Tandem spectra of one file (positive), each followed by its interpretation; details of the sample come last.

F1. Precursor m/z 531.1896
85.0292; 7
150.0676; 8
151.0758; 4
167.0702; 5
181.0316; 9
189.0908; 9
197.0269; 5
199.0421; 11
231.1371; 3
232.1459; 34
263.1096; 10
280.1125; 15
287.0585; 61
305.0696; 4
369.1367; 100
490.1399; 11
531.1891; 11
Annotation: Losses from the precursor: C6H10O5 to 369.1367. Fragments with one fitting formula: 85.0292 C4H5O2+. Candidate ion formulas, none certain: C24H35O11S+ (95% of fragment height). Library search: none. Elutes at 4.3 min.

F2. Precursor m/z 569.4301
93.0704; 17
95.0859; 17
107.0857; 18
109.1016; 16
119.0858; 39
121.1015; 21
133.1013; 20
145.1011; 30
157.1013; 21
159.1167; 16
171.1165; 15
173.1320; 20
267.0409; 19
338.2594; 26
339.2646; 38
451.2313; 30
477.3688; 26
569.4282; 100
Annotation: Fragments with one fitting formula: 173.1320 C13H17+, 171.1165 C13H15+, 159.1167 C12H15+, 157.1013 C12H13+, 145.1011 C11H13+, 133.1013 C10H13+, 121.1015 C9H13+, 119.0858 C9H11+, 109.1016 C8H13+, 107.0857 C8H11+, 95.0859 C7H11+, 93.0704 C7H9+. Candidate ion formulas, none certain: C35H57N2O4+ (94% of fragment height). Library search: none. Elutes at 7.4 min.

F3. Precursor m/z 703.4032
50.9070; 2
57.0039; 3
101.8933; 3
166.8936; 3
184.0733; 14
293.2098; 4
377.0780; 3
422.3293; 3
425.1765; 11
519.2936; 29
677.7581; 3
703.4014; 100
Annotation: Candidate ion formulas, none certain: C37H60NaO11+ (62% of fragment height). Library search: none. Elutes at 7.4 min.

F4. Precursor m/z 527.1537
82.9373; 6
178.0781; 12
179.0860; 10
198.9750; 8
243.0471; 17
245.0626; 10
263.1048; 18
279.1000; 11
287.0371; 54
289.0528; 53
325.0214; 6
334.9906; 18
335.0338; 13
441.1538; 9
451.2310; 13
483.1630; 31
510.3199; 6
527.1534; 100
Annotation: Losses from the precursor: CO2 to 483.1630, C3H2O3 to 441.1538. No formula scored well. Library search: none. Elutes at 6.6 min.

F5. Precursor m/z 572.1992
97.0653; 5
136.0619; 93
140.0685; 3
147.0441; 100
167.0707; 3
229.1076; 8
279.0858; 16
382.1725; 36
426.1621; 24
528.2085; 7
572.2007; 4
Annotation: Best ion formula, uncertain: C25H34NO14+. This scan alone may not settle the call. Elutes at 4.9 min.
Annotated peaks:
97.0653: C6H9O+
147.0441: C9H7O2+
229.1076: C11H17O5+
279.0858: C14H15O6+
382.1725: C15H28NO10+
426.1621: C16H28NO12+
528.2085: C24H34NO12+
572.2007: precursor

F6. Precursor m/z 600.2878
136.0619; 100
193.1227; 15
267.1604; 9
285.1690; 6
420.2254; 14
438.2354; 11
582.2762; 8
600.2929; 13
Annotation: Best ion formula, uncertain: C26H42N5O11+. Elutes at 3.7 min.
Annotated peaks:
136.0619: C5H6N5+
193.1227: C12H17O2+
285.1690: C15H25O5+
420.2254: C20H30N5O5+
438.2354: C20H32N5O6+
582.2762: C26H40N5O10+
600.2929: precursor

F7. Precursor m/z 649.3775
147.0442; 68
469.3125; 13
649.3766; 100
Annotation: Best ion formula, uncertain: C36H55O10+. The selected precursor is its M+2 isotope peak. Elutes at 5.2 min.

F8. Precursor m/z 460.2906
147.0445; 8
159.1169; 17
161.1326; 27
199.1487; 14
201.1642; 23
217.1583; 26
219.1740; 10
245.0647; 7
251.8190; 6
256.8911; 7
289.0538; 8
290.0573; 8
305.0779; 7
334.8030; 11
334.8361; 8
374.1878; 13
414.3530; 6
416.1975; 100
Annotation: Best ion formula, uncertain: C23H42NO8+. Another ion of the same compound would help confirm this. Elutes at 4.1 min.

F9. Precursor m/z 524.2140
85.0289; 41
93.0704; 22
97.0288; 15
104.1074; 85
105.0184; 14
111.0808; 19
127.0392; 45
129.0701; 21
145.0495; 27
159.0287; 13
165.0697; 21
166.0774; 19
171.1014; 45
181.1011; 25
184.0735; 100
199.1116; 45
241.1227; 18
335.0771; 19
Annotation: Fragments with one fitting formula: 129.0701 C10H9+, 127.0392 C6H7O3+, 111.0808 C7H11O+, 105.0184 C3H5O4+, 104.1074 C5H14NO+, 97.0288 C5H5O2+, 93.0704 C7H9+, 85.0289 C4H5O2+. Often a marker: 104.1074 (choline); isomers are possible. Candidate ion formulas, none certain: C25H34NO11+ (97% of fragment height). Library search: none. Elutes at 6.8 min.

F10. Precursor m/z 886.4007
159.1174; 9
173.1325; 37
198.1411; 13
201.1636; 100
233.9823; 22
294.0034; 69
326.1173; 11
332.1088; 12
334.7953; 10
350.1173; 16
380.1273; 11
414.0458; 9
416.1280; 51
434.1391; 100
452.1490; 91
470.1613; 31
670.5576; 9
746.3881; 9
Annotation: Fragments with one fitting formula: 173.1325 C13H17+, 159.1174 C12H15+. No formula scored well. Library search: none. Elutes at 4.2 min.

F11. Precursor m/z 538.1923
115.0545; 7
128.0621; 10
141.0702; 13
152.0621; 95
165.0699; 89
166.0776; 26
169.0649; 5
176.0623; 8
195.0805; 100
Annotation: C25H32NO12+; most likely C25H28O12 as [M+NH4]+. No structure assigned. This scan alone may not settle the call. Elutes at 5.7 min.
Annotated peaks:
115.0545: C9H7+
141.0702: C11H9+
152.0621: C12H8+•
165.0699: C13H9+
166.0776: C13H10+•
169.0649: C12H9O+
195.0805: C14H11O+

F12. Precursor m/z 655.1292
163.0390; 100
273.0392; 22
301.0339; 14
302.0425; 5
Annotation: Candidate ion formulas, none certain: C29H28NaO16+ (96% of fragment height). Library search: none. Elutes at 4.4 min.

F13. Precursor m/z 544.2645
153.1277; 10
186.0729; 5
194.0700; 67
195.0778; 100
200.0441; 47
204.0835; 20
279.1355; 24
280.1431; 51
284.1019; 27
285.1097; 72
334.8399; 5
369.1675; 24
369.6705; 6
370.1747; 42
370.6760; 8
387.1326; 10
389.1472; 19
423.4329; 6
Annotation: Fragments with one fitting formula: 153.1277 C10H17O+. No formula scored well. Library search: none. Elutes at 3.5 min.

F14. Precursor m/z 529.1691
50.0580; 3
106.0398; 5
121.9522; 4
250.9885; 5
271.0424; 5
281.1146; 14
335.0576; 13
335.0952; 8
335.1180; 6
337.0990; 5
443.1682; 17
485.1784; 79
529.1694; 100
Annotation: Best ion formula, uncertain: C25H30NaO11+. Elutes at 6.8 min.
Annotated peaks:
271.0424: C9H12NaO8+
281.1146: C16H18NaO3+
335.0576: C10H16NaO11+
335.0952: C11H20NaO10+
443.1682: C22H28NaO8+
485.1784: C24H30NaO9+
529.1694: precursor

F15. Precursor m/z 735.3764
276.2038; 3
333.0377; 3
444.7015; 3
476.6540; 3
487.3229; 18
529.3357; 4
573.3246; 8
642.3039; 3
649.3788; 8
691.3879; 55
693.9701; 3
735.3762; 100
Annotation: Losses from the precursor: CO2 to 691.3879, C3H2O3 to 649.3788, C6H10O5 to 573.3246. No formula scored well. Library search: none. Elutes at 5.6 min.

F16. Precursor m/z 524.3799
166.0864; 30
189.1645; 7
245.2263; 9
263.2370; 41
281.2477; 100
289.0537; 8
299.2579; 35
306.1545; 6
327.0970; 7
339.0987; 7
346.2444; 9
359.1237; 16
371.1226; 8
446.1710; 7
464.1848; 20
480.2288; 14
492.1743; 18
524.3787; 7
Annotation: Candidate ion formulas, none certain: C26H54NO9+ (47% of fragment height). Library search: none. Elutes at 5.3 min.

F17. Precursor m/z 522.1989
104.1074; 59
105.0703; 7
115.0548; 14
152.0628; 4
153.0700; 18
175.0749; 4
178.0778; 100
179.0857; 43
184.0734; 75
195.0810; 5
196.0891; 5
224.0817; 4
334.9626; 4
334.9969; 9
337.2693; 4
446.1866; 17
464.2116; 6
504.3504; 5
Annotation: Fragments with one fitting formula: 115.0548 C9H7+, 105.0703 C8H9+, 104.1074 C5H14NO+. Often a marker: 104.1074 (choline); isomers are possible. No formula scored well. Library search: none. Elutes at 6.6 min.

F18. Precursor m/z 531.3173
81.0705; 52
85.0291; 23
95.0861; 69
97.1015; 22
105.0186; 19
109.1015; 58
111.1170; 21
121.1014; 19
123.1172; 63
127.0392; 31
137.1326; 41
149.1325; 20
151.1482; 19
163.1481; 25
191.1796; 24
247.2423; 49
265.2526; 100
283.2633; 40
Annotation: Candidate ion formulas, none certain: C27H47O10+ (100% of fragment height). If right, neutral C27H46O10, [M+H]+. Under C27H47O10+: peaks explained: 283.2633 C18H35O2+, 265.2526 C18H33O+, 247.2423 C18H31+, 191.1796 C14H23+, 163.1481 C12H19+, 151.1482 C11H19+, 149.1325 C11H17+, 137.1326 C10H17+, 127.0392 C6H7O3+, 123.1172 C9H15+, 121.1014 C9H13+, 111.1170 C8H15+, 109.1015 C8H13+, 105.0186 C3H5O4+, 97.1015 C7H13+, 95.0861 C7H11+, 85.0291 C4H5O2+, 81.0705 C6H9+. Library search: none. Elutes at 6.5 min.

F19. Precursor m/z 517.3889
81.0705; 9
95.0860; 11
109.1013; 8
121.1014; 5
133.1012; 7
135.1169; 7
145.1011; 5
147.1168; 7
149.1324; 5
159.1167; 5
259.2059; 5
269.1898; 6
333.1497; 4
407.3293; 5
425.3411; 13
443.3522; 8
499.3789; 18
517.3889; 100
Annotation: Best ion formula, uncertain: C32H53O5+. This scan alone may not settle the call. Elutes at 7.6 min.
Annotated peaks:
81.0705: C6H9+
95.0860: C7H11+
109.1013: C8H13+
121.1014: C9H13+
133.1012: C10H13+
135.1169: C10H15+
145.1011: C11H13+
147.1168: C11H15+
149.1324: C11H17+
159.1167: C12H15+
259.2059: C18H27O+
269.1898: C19H25O+
407.3293: C29H43O+
425.3411: C29H45O2+
443.3522: C29H47O3+
499.3789: C32H51O4+
517.3889: precursor

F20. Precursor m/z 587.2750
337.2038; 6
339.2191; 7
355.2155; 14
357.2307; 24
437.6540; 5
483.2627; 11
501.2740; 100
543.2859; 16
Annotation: Losses from the precursor: CO2 to 543.2859, C3H2O3 to 501.2740. Candidate ion formulas, none certain: C34H39N2O7+ (93% of fragment height). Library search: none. Elutes at 6.6 min.

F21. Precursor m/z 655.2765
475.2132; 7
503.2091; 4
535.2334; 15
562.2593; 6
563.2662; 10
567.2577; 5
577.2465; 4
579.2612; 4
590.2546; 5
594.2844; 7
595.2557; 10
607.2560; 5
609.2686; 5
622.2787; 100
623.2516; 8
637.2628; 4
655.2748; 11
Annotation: Best ion formula, uncertain: C36H39N4O8+. Elutes at 8.0 min.

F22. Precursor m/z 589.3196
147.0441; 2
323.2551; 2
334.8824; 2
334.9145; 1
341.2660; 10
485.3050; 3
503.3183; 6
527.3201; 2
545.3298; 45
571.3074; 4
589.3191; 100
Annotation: Losses from the precursor: CO2 to 545.3298, C3H2O3 to 503.3183. Candidate ion formulas, none certain: C27H50NaO12+ (72% of fragment height). If right, neutral C27H50O12, [M+Na]+. Under C27H50NaO12+: assigned ions: 571.3074 C27H48NaO11+, 545.3298 C26H50NaO10+, 527.3201 C26H48NaO9+, 503.3183 C24H48NaO9+, 341.2660 C18H38NaO4+, 147.0441 C9H7O2+. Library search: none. Elutes at 5.4 min.

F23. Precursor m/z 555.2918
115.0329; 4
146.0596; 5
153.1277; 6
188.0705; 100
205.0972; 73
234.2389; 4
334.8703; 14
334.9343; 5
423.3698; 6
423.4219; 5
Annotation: Fragments with one fitting formula: 153.1277 C10H17O+. Candidate ion formulas, none certain: C27H43N2O10+ (62% of fragment height). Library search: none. Elutes at 3.4 min.

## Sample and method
Sample origin: Cirsium pitcheri
Instrument: Orbitrap Fusion
Setting: botanical garden, adult live plants
Material: leaf
Data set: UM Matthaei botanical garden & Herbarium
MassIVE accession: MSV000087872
